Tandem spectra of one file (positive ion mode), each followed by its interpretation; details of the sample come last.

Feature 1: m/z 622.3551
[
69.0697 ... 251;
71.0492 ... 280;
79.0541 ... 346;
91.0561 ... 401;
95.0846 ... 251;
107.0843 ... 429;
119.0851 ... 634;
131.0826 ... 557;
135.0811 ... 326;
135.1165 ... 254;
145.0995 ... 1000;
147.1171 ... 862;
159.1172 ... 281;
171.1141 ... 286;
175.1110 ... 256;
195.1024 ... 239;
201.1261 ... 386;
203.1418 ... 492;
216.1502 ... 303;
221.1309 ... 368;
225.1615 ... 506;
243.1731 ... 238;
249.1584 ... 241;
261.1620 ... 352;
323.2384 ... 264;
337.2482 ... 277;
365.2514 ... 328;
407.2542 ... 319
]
Tentative composition C33H52NO10+. Another ion of the same compound would help confirm this. Retention 11.1 min.

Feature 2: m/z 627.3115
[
83.0086 ... 95;
109.0826 ... 52;
121.0971 ... 50;
192.0721 ... 54;
199.1093 ... 62 = C12H16NaO+;
209.1256 ... 67;
215.1395 ... 40;
250.1720 ... 64;
267.1707 ... 47;
297.1769 ... 58;
321.2203 ... 41;
447.2477 ... 435;
453.2906 ... 43;
507.2679 ... 190;
567.2938 ... 1000 = C31H44NaO8+ loss of C2H4O2;
591.3114 ... 50
]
Likely formula C33H48O10 ([M+Na]+, ion C33H48NaO10+). This scan alone may not settle the call. (p = 0.72). Retention 11.1 min.

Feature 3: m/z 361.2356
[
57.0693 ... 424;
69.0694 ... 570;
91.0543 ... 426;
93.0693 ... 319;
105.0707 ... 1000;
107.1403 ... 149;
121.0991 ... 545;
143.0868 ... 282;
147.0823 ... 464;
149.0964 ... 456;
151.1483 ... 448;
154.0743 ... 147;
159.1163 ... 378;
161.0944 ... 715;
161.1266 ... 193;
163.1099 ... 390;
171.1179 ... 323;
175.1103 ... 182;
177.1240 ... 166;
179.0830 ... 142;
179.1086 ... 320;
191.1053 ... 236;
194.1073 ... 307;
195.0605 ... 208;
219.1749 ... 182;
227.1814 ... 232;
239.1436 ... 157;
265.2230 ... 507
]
Composition C22H33O4+; not identified further. Retention 11.1 min.

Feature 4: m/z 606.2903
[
105.0707 ... 64 = C8H9+;
107.0839 ... 29;
134.0967 ... 35 = C9H12N+;
156.0767 ... 28 = C6H10N3O2+;
195.1164 ... 18 = C15H15+;
230.1537 ... 68 = C15H20NO+;
258.1488 ... 52 = C16H20NO2+;
267.1719 ... 17 = C17H24NaO+;
280.1385 ... 117;
281.1344 ... 15;
292.1269 ... 14 = C12H19N3NaO4+;
445.2107 ... 325;
446.2060 ... 40;
474.2210 ... 20;
515.2335 ... 21 = C34H31N2O3+ loss of CH10NNaO2;
528.2763 ... 19 = C33H38NO5+ loss of C2H3N2Na;
606.2927 ... 1000 = C35H41N3NaO5+ precursor
]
Likely formula C35H41N3O5 ([M+Na]+, ion C35H41N3NaO5+). Likely class: Peptidomimetics. Another ion of the same compound would help confirm this. (p = 0.90). Retention 11.2 min.

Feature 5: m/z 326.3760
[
46.0654 ... 435 = C2H8N+;
57.0700 ... 677 = C4H9+;
71.0821 ... 49;
110.1037 ... 250;
120.0801 ... 315;
145.1015 ... 129;
149.0572 ... 104;
158.0683 ... 31;
186.2216 ... 421 = C12H28N+ loss of C10H20;
187.2203 ... 28;
203.0663 ... 95;
209.0315 ... 48;
249.1853 ... 312;
326.3790 ... 1000 = C22H48N+ precursor
]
Tentative composition C22H48N+. Likely class: Organonitrogen compounds. (p = 0.71). Retention 11.2 min.

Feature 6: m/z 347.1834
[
55.0535 ... 369 = C4H7+;
59.0479 ... 45;
69.0320 ... 78;
83.0484 ... 1000 = C5H7O+;
93.0699 ... 84 = C7H9+;
95.0848 ... 57 = C7H11+;
111.0790 ... 153;
113.0227 ... 134 = C5H5O3+;
129.0706 ... 90 = C10H9+;
130.0708 ... 59;
145.0887 ... 115;
159.1141 ... 104;
177.0871 ... 73;
186.1008 ... 58;
186.1333 ... 66;
191.1037 ... 86;
197.1279 ... 69;
199.0739 ... 42;
199.1052 ... 45;
201.1264 ... 44;
254.1208 ... 74
]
Likely formula C20H26O5 ([M+H]+, ion C20H27O5+). Likely class: Prenol lipids. (p = 0.74). Retention 11.2 min.
Candidates, with the chance of each: CC(C)=CC(=O)OC1C2C(CC(C)C3C(O)CC(=O)C13C)OC(=O)C2C as [M+H-H2O]+ (0.09) | Senecioylplenolin, CC(C)=CC(=O)OC1C2C(CC(C)C3C=CC(=O)C31C)OC(=O)C2C as [M+H]+ (0.03) | other (0.88)

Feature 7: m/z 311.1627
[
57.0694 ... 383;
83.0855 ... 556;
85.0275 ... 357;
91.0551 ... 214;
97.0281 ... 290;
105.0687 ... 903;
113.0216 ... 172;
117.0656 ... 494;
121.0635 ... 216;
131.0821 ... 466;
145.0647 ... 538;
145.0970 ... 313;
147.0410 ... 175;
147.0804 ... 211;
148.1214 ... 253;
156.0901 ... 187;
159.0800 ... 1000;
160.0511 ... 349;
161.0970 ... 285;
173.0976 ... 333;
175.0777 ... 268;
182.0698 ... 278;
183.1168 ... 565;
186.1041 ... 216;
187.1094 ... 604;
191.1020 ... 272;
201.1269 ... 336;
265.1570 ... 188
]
Composition C20H23O3+; not identified further. Retention 11.3 min.

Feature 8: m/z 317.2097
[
55.0546 ... 550 = C4H7+;
67.0536 ... 505 = C5H7+;
69.0334 ... 315 = C4H5O+;
69.0700 ... 428 = C5H9+;
81.0688 ... 1000;
91.0556 ... 403;
93.0698 ... 429 = C7H9+;
95.0857 ... 514 = C7H11+;
97.0631 ... 302;
97.1021 ... 291 = C7H13+;
105.0699 ... 484 = C8H9+;
107.0851 ... 545 = C8H11+;
109.0649 ... 336 = C7H9O+;
109.1024 ... 312;
111.0428 ... 303;
119.0847 ... 342 = C9H11+ loss of C11H18O3;
130.0744 ... 284;
133.1000 ... 641;
135.0796 ... 430 = C9H11O+ loss of C11H18O2;
135.1156 ... 387;
145.1013 ... 602 = C11H13+ loss of C9H16O3;
151.0743 ... 267;
155.0854 ... 332 = C12H11+ loss of C8H18O3;
157.0989 ... 490;
159.1170 ... 262 = C12H15+ loss of C8H14O3;
171.1133 ... 228;
173.1313 ... 314;
187.1136 ... 308
]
Composition C20H29O3+; not identified further. (p = 1.00). Retention 11.4 min.
Candidates for C20H28O3 [M+H]+, with the chance of each: hydroxyretinoate, CC(C=CC1=C(C)C(O)CCC1(C)C)=CC=CC(C)=CC(=O)O (0.23) | 18-hydroxyretinoate, CC(C=CC1=C(CO)CCCC1(C)C)=CC=CC(C)=CC(=O)O (0.07) | other (0.70)

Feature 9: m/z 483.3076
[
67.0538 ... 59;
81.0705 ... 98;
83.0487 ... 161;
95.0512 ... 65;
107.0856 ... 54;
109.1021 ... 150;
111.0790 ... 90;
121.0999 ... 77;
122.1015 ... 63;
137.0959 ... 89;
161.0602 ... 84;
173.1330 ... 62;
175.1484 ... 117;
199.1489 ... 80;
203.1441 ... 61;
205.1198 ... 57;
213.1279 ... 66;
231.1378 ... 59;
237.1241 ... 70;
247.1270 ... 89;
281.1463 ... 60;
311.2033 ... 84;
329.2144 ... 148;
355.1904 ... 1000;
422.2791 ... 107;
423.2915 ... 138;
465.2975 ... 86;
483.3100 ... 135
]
Small ions: 173.1330 C13H17+, 107.0856 C8H11+, 81.0705 C6H9+, 67.0538 C5H7+. Retention 11.4 min.

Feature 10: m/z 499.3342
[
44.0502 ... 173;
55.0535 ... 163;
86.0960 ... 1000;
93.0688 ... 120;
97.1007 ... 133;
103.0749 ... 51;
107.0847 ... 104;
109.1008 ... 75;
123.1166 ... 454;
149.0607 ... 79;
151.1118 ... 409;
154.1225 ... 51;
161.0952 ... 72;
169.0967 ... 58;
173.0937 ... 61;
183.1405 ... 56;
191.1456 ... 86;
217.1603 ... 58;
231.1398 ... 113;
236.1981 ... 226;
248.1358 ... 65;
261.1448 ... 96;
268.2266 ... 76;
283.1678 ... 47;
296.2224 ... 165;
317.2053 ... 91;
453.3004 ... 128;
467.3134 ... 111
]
Small ions: 151.1118 C10H15O+, 123.1166 C9H15+, 109.1008 C8H13+, 97.1007 C7H13+, 86.0960 C5H12N+, 44.0502 C2H6N+. Possible markers: 86.0960 (leucine or isoleucine immonium). Retention 11.5 min.

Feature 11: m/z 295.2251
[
55.0529 ... 294;
57.0706 ... 1000 = C4H9+;
67.0538 ... 113 = C5H7+;
69.0701 ... 146 = C5H9+;
79.0534 ... 264 = C6H7+;
81.0332 ... 118 = C5H5O+;
81.0711 ... 729;
85.0989 ... 192;
91.0533 ... 289 = C7H7+;
95.0473 ... 299;
97.0658 ... 126;
109.0991 ... 79;
111.0414 ... 150;
133.1015 ... 287 = C10H13+ loss of C8H18O3;
137.0956 ... 443 = C9H13O+ loss of C9H18O2;
137.1424 ... 46
]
Composition C18H31O3+; not identified further. (p = 0.99). Retention 11.5 min.

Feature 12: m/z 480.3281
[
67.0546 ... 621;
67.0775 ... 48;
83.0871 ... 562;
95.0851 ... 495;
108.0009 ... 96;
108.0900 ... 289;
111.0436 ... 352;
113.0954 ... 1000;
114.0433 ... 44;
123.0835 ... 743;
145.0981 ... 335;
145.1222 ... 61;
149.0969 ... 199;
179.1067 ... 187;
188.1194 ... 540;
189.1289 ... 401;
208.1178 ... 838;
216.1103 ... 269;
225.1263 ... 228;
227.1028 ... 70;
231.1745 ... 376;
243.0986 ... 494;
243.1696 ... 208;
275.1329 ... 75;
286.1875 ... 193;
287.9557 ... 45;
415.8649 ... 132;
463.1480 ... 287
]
Small ions: 149.0969 C10H13O+, 145.1222 C8H17O2+, 95.0851 C7H11+, 67.0546 C5H7+. Retention 11.5 min.

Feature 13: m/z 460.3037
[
55.0538 ... 586 = C4H7+;
82.0726 ... 139;
97.1016 ... 1000 = C7H13+;
99.0447 ... 401 = C5H7O2+;
163.1118 ... 223 = C11H15O+;
175.1121 ... 489 = C12H15O+;
191.0698 ... 240 = C11H11O3+;
199.1108 ... 199;
205.0849 ... 256;
211.1468 ... 150;
217.1254 ... 160;
219.1037 ... 134 = C16H13N+•;
225.1224 ... 129;
231.0965 ... 169;
231.1372 ... 204 = C15H19O2+;
237.1301 ... 187;
243.1379 ... 290 = C16H19O2+;
255.1383 ... 148 = C17H19O2+;
257.1153 ... 175;
261.1120 ... 346 = C15H17O4+ loss of C12H25NO;
269.1537 ... 134 = C18H21O2+ loss of C9H21NO3;
271.1300 ... 256;
283.1686 ... 143 = C19H23O2+ loss of C8H19NO3;
287.1592 ... 206;
307.2046 ... 153;
311.1650 ... 694;
336.2213 ... 380;
354.8683 ... 145
]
Tentative composition C27H42NO5+. (p = 0.83). Retention 11.6 min.

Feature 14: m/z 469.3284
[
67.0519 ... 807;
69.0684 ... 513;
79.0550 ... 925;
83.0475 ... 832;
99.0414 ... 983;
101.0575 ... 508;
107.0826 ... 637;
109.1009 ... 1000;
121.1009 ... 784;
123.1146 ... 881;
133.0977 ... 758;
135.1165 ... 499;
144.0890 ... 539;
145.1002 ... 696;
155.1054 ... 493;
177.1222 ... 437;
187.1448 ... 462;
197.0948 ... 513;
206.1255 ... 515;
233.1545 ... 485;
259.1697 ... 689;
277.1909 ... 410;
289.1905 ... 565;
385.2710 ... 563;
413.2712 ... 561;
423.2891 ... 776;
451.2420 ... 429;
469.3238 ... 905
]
Losses from the precursor: C2H6O to 423.2891. Small ions: 135.1165 C10H15+, 133.0977 C5H13N2O2+, 109.1009 C8H13+. Retention 11.6 min.

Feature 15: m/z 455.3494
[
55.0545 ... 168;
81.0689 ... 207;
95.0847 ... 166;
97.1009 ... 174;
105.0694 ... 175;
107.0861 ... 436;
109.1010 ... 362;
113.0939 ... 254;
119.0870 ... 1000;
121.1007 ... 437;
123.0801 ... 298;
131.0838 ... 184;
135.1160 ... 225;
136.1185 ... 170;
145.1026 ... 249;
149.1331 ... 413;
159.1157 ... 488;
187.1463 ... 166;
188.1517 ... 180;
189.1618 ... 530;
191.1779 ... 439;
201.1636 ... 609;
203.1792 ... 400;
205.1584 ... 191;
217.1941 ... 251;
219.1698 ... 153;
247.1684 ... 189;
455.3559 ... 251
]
Composition C30H47O3+; not identified further. Retention 11.8 min.

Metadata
Species: Sandwithia guyanensis
MS platform: 6520 Quadrupole Time-of-Flight LC/MS
Preparation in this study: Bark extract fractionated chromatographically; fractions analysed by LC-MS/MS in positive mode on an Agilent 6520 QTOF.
Sample metadata: material: bark; fraction: F5
Study: Sandwithia guyanensis extract and fractions
